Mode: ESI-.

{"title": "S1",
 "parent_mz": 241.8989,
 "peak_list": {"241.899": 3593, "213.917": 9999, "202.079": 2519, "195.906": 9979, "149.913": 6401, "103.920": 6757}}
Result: Likely inorganic or metal-containing ion.

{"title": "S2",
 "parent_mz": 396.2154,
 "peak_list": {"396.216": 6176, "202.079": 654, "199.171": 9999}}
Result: A weak lead: LPE 12:0, C17H36NO7P, [M-H]-.
Peaks: 199.171 = C12H23O2-; 396.216 = C17H35NO7P- (precursor)

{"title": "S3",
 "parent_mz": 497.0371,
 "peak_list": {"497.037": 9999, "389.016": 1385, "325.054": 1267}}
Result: Tentative composition C24H17O8S2-.
Ranked candidates for C24H18O8S2 [M-H]-: O=S(=O)(c1ccc(-c2ccc(S(=O)(=O)c3cc(O)ccc3O)cc2)cc1)c1cc(O)ccc1O (35%); something else (65%)
Peaks: 325.054 = C18H13O4S-; 389.016 = C18H13O6S2-; 497.037 = C24H17O8S2- (precursor)

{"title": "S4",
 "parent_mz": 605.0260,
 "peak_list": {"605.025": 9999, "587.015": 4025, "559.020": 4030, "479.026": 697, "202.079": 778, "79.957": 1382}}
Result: Losses from the precursor: H2O to 587.015, CH2O2 to 559.020. No confident formula. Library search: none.

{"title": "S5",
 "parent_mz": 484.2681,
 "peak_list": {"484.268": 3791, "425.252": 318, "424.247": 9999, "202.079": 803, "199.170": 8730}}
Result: Likely the lipid LPC 12:0 (C20H42NO7P, [M+HCOO]-).
Peaks: 199.170 = C12H23O2-; 424.247 = C19H39NO7P- (C2H4O2 lost); 484.268 = C21H43NO9P- (precursor)

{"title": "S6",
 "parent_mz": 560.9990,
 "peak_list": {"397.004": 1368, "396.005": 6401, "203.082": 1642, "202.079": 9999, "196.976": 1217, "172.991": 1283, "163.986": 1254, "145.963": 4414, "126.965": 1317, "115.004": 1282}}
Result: No confident formula. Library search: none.

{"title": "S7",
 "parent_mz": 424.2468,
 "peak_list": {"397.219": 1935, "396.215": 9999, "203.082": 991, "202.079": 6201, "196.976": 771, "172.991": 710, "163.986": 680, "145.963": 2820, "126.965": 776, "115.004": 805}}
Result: Tentative composition C19H39NO7P-. Another ion of the same compound would help confirm this.
Peaks: 115.004 = C4H3O4-; 396.215 = C17H35NO7P- (C2H4 lost)

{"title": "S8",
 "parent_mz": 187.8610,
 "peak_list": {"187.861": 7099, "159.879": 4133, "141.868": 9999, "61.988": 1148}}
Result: Likely inorganic or metal-containing ion.
